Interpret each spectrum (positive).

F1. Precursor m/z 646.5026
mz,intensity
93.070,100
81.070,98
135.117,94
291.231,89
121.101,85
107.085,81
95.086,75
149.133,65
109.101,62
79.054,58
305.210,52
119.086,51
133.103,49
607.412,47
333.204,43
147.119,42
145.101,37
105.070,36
Tentative composition C37H69NNaO6+. Another ion of the same compound would help confirm this. Estimated probability 0.58. Eluted at 6.1 min.
Peaks:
  m/z 291.231 C19H31O2+
  m/z 149.133 C11H17+
  m/z 145.101 C11H13+
  m/z 135.117 C10H15+
  m/z 119.086 C9H11+
  m/z 109.101 C8H13+
  m/z 107.085 C8H11+
  m/z 105.070 C8H9+
  m/z 95.086 C7H11+
  m/z 93.070 C7H9+
  m/z 81.070 C6H9+
  m/z 79.054 C6H7+

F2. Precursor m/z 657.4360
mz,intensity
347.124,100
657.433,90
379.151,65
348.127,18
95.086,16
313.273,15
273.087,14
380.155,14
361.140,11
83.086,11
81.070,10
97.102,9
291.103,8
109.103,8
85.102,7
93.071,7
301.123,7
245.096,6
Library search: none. No formula scored well. Low-mass fragments fit 95.086 C7H11+, 85.102 C6H13+, 83.086 C6H11+, 81.070 C6H9+. Eluted at 6.1 min.

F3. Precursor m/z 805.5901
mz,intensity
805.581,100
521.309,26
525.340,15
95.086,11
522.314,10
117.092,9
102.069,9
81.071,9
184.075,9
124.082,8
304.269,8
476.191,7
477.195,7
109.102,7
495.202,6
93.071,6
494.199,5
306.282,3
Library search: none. No formula scored well. Low-mass fragments fit 95.086 C7H11+, 81.071 C6H9+. Eluted at 6.2 min.

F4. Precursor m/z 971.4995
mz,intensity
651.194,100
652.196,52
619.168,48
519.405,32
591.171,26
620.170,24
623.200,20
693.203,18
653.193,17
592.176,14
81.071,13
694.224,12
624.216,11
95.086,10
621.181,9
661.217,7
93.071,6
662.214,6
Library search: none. No formula scored well. Low-mass fragments fit 95.086 C7H11+, 93.071 C7H9+, 81.071 C6H9+. Eluted at 6.2 min.

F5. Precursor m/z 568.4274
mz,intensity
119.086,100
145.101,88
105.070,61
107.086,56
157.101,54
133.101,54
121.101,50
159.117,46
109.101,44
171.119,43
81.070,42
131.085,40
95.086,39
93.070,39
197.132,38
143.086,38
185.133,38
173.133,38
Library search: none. No formula scored well. Low-mass fragments fit 173.133 C13H17+, 159.117 C12H15+, 157.101 C12H13+, 145.101 C11H13+, 143.086 C11H11+, 131.085 C10H11+, 119.086 C9H11+, 109.101 C8H13+, 107.086 C8H11+, 105.070 C8H9+, 95.086 C7H11+, 93.070 C7H9+, 81.070 C6H9+. Eluted at 6.2 min.

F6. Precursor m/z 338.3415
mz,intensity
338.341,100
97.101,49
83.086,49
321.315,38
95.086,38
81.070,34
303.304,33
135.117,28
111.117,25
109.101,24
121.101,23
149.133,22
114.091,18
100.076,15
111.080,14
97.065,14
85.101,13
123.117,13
C22H44NO+; most likely C22H43NO as [M+H]+. No structure assigned. Class: Fatty Acyls. Estimated probability 0.98. Eluted at 6.2 min.
Peaks:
  m/z 338.341 C22H44NO+ precursor
  m/z 321.315 C22H41O+
  m/z 303.304 C22H39+
  m/z 149.133 C11H17+
  m/z 135.117 C10H15+
  m/z 123.117 C9H15+
  m/z 114.091 C6H12NO+
  m/z 111.117 C8H15+
  m/z 111.080 C7H11O+
  m/z 109.101 C8H13+
  m/z 100.076 C5H10NO+
  m/z 97.101 C7H13+
  m/z 97.065 C6H9O+
  m/z 95.086 C7H11+
  m/z 85.101 C6H13+
  m/z 83.086 C6H11+
  m/z 81.070 C6H9+

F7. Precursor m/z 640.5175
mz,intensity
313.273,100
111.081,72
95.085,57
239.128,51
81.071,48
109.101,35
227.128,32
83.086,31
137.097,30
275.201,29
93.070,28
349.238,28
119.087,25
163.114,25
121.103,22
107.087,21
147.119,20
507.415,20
Tentative composition C37H70NO7+. Estimated probability 0.76. Eluted at 6.2 min.
Peaks:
  m/z 349.238 C21H33O4+
  m/z 313.273 C19H37O3+
  m/z 275.201 C18H27O2+
  m/z 239.128 C13H19O4+
  m/z 227.128 C12H19O4+
  m/z 137.097 C9H13O+
  m/z 111.081 C7H11O+
  m/z 109.101 C8H13+
  m/z 95.085 C7H11+
  m/z 93.070 C7H9+
  m/z 83.086 C6H11+
  m/z 81.071 C6H9+

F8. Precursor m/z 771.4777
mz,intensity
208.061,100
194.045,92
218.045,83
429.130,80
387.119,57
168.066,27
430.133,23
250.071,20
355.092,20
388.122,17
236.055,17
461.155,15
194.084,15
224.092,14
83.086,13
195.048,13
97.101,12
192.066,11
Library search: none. No formula scored well. Low-mass fragments fit 97.101 C7H13+, 83.086 C6H11+. Eluted at 6.2 min.

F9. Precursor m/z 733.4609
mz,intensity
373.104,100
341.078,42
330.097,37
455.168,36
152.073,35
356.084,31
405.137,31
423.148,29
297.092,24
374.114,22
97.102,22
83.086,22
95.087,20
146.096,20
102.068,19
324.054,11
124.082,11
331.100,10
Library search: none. No formula scored well. Low-mass fragments fit 146.096 C10H12N+, 95.087 C7H11+, 83.086 C6H11+. Eluted at 6.2 min.

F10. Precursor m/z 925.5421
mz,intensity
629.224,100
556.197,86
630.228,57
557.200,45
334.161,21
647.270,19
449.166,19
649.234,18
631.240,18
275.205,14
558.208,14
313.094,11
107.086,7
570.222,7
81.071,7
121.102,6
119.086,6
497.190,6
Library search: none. No formula scored well. Low-mass fragments fit 119.086 C9H11+, 107.086 C8H11+, 81.071 C6H9+. Eluted at 6.2 min.

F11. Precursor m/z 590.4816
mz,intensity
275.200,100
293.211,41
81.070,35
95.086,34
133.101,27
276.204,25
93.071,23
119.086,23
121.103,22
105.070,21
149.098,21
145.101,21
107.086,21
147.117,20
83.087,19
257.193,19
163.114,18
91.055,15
C36H64NO5+; most likely C36H60O5 as [M+NH4]+. No structure assigned. This scan alone may not settle the call. Estimated probability 0.77. Eluted at 6.2 min.
Peaks:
  m/z 293.211 C18H29O3+
  m/z 275.200 C18H27O2+
  m/z 147.117 C11H15+
  m/z 145.101 C11H13+
  m/z 119.086 C9H11+
  m/z 107.086 C8H11+
  m/z 105.070 C8H9+
  m/z 95.086 C7H11+
  m/z 91.055 C7H7+
  m/z 83.087 C6H11+
  m/z 81.070 C6H9+

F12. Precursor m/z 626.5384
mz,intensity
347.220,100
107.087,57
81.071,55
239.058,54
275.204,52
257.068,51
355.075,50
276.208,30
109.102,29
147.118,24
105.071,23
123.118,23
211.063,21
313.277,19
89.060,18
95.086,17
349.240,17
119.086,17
Tentative composition C37H72NO6+. This scan alone may not settle the call. Eluted at 6.3 min.

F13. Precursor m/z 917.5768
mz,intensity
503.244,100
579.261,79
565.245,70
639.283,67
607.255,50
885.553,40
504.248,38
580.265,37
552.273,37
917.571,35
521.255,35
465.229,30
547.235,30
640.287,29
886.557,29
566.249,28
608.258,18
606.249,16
Tentative composition C56H77N4O7+. Estimated probability 0.54. Eluted at 6.3 min.
Chance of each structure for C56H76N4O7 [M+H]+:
  C=Cc1c(C)c2cc3nc(c4c5nc(cc6[nH]c(cc1[nH]2)c(C)c6CC)C(C)=C5C(=O)OC4(OC)C(=O)OC)C(CCC(=O)OCC=C(C)CCCC(C)CCCC(C)CCCC(C)C)C3C 26%
  C=Cc1c2[nH]c(c1C)C=C1N=C(C(=C(O)C(=O)OC)C3=NC(=CC4=NC(=C2)C(C)=C4CC)C(C)=C3C(=O)OC)C(CCC(=O)OCC=C(C)CCCC(C)CCCC(C)CCCC(C)C)C1C 4%
  none of these 70%
Peaks:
  m/z 917.571 C56H77N4O7+ precursor
  m/z 886.557 C55H74N4O6+•
  m/z 885.553 C55H73N4O6+
  m/z 639.283 C36H39N4O7+
  m/z 607.255 C35H35N4O6+
  m/z 606.249 C37H36NO7+
  m/z 579.261 C34H35N4O5+
  m/z 565.245 C33H33N4O5+
  m/z 547.235 C33H31N4O4+

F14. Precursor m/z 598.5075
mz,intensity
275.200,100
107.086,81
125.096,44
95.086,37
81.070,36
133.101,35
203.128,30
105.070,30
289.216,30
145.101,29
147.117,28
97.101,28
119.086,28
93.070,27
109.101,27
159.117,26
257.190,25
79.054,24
Tentative composition C35H68NO6+. Another ion of the same compound would help confirm this. Estimated probability 0.64. Eluted at 6.3 min.
Peaks:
  m/z 289.216 C19H29O2+
  m/z 275.200 C18H27O2+
  m/z 257.190 C18H25O+
  m/z 203.128 C10H19O4+
  m/z 159.117 C12H15+
  m/z 147.117 C11H15+
  m/z 145.101 C11H13+
  m/z 125.096 C8H13O+
  m/z 119.086 C9H11+
  m/z 109.101 C8H13+
  m/z 107.086 C8H11+
  m/z 105.070 C8H9+
  m/z 97.101 C7H13+
  m/z 95.086 C7H11+
  m/z 93.070 C7H9+
  m/z 81.070 C6H9+
  m/z 79.054 C6H7+

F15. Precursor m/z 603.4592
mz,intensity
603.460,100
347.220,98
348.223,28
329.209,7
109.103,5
C35H64NaO6+; most likely C35H64O6 as [M+Na]+. No structure assigned. This scan alone may not settle the call. Estimated probability 0.72. Eluted at 6.3 min.
Peaks:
  m/z 603.460 C35H64NaO6+ precursor
  m/z 347.220 C19H32NaO4+

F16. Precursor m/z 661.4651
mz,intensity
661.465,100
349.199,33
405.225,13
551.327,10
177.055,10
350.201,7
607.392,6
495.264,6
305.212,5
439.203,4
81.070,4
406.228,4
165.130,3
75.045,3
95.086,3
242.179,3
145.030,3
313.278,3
Tentative composition C37H66NaO8+. Estimated probability 0.68. Eluted at 6.3 min.
Chance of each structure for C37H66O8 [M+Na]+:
  CCCCCCCCCCCCCCCC(=O)OCC(O)COC(=O)CC=CCC1C(O)CC(O)C1C=CC(O)CCCCC 24%
  CCCCCC(O)C=CC1C(O)CC(O)C1CC=CCC(=O)OCC(O)COC(=O)CCCCCCCCCCCCC(C)C 13%
  none of these 63%
Peaks:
  m/z 661.465 C37H66NaO8+ precursor
  m/z 405.225 C21H34NaO6+
  m/z 349.199 C18H30NaO5+
  m/z 305.212 C19H29O3+
  m/z 177.055 C10H9O3+
  m/z 95.086 C7H11+
  m/z 81.070 C6H9+
  m/z 75.045 C3H7O2+

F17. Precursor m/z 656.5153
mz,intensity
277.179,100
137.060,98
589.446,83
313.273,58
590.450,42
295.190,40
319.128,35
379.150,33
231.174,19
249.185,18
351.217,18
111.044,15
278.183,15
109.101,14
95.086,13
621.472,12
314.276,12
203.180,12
C37H70NO8+; most likely C37H66O8 as [M+NH4]+. No structure assigned. Estimated probability 0.80. Eluted at 6.3 min.
Peaks:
  m/z 621.472 C37H65O7+
  m/z 589.446 C36H61O6+
  m/z 351.217 C20H31O5+
  m/z 313.273 C19H37O3+
  m/z 295.190 C17H27O4+
  m/z 277.179 C17H25O3+
  m/z 249.185 C16H25O2+
  m/z 231.174 C16H23O+
  m/z 203.180 C15H23+
  m/z 137.060 C8H9O2+
  m/z 111.044 C6H7O2+
  m/z 109.101 C8H13+
  m/z 95.086 C7H11+

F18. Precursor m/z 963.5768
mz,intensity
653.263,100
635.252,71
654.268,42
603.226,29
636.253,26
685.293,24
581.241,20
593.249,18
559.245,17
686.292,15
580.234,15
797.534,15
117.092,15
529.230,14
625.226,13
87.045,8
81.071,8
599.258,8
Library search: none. No formula scored well. Low-mass fragments fit 87.045 C4H7O2+, 81.071 C6H9+. Eluted at 6.3 min.

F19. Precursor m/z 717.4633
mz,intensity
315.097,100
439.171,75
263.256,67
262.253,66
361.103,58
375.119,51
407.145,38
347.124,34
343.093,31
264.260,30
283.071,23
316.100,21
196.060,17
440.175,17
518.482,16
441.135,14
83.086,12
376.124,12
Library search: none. No formula scored well. Low-mass fragments fit 83.086 C6H11+. Eluted at 6.3 min.

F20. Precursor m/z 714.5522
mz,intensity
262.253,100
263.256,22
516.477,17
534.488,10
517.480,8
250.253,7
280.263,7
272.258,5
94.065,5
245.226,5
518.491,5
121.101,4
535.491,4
Tentatively the lipid HexCer 34:2;O3 (C40H75NO9, [M+H]+). Estimated probability 0.52. Eluted at 6.3 min.
Peaks:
  m/z 534.488 C34H64NO3+
  m/z 518.491 C34H64NO2+
  m/z 516.477 C34H62NO2+
  m/z 280.263 C18H34NO+
  m/z 272.258 C16H34NO2+
  m/z 262.253 C18H32N+
  m/z 250.253 C17H32N+
  m/z 245.226 C18H29+
  m/z 94.065 C6H8N+

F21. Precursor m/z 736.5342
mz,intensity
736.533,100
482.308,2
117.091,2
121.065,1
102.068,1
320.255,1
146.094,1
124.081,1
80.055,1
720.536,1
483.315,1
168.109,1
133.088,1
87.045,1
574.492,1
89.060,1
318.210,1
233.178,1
Tentatively the lipid HexCer 34:2;O3 (C40H75NO9, [M+Na]+). Estimated probability 0.78. Eluted at 6.3 min.
Peaks:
  m/z 736.533 C40H75NNaO9+ precursor
  m/z 482.308 C24H45NNaO7+
  m/z 320.255 C18H35NNaO2+
  m/z 233.178 C15H23NO+•
  m/z 146.094 C8H13NNa+
  m/z 121.065 C8H9O+
  m/z 117.091 C6H13O2+
  m/z 87.045 C4H7O2+

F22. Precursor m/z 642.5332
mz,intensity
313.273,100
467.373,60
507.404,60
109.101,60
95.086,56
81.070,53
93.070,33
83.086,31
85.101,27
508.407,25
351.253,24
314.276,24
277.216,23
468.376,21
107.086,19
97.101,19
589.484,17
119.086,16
Tentative composition C37H72NO7+. Estimated probability 0.69. Eluted at 6.3 min.
Peaks:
  m/z 589.484 C37H65O5+
  m/z 467.373 C28H51O5+
  m/z 351.253 C21H35O4+
  m/z 313.273 C19H37O3+
  m/z 277.216 C18H29O2+
  m/z 119.086 C9H11+
  m/z 109.101 C8H13+
  m/z 107.086 C8H11+
  m/z 97.101 C7H13+
  m/z 95.086 C7H11+
  m/z 93.070 C7H9+
  m/z 85.101 C6H13+
  m/z 83.086 C6H11+
  m/z 81.070 C6H9+

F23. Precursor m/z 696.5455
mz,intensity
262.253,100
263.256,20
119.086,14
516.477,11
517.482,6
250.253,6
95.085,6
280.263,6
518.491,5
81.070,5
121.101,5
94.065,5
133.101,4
Tentatively the lipid HexCer 34:3;O2 (C40H73NO8, [M+H]+). Estimated probability 0.54. Eluted at 6.3 min.
Peaks:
  m/z 518.491 C34H64NO2+
  m/z 517.482 C31H65O5+
  m/z 516.477 C34H62NO2+
  m/z 280.263 C18H34NO+
  m/z 262.253 C18H32N+
  m/z 250.253 C17H32N+
  m/z 119.086 C9H11+
  m/z 95.085 C7H11+
  m/z 94.065 C6H8N+
  m/z 81.070 C6H9+

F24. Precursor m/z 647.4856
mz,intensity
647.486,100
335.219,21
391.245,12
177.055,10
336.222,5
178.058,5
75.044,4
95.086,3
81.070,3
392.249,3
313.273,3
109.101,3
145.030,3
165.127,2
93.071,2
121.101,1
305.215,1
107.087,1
C37H68NaO7+; most likely C37H68O7 as [M+Na]+. No structure assigned. Estimated probability 0.74. Eluted at 6.3 min.
Peaks:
  m/z 647.486 C37H68NaO7+ precursor
  m/z 391.245 C21H36NaO5+
  m/z 335.219 C18H32NaO4+
  m/z 313.273 C19H37O3+
  m/z 177.055 C10H9O3+
  m/z 165.127 C11H17O+
  m/z 109.101 C8H13+
  m/z 95.086 C7H11+
  m/z 93.071 C7H9+
  m/z 81.070 C6H9+
  m/z 75.044 C3H7O2+

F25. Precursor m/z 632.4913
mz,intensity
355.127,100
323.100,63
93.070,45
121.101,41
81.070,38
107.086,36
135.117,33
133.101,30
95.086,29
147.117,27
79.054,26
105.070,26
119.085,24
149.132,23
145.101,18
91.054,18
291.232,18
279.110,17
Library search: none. No formula scored well. Low-mass fragments fit 149.132 C11H17+, 147.117 C11H15+, 145.101 C11H13+, 135.117 C10H15+, 119.085 C9H11+, 107.086 C8H11+, 105.070 C8H9+, 95.086 C7H11+, 93.070 C7H9+, 91.054 C7H7+, 81.070 C6H9+, 79.054 C6H7+. Eluted at 6.3 min.

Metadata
Sample origin: Zea mays with Bacillus subtilis
Mass spectrometer: Q-Exactive
Preparation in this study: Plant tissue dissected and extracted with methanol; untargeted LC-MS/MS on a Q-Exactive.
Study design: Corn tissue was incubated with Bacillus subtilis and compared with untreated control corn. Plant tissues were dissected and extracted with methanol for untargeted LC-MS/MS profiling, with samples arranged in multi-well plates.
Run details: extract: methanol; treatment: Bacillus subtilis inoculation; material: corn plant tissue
Title: Corn-Bacillus Interaction V
Tags: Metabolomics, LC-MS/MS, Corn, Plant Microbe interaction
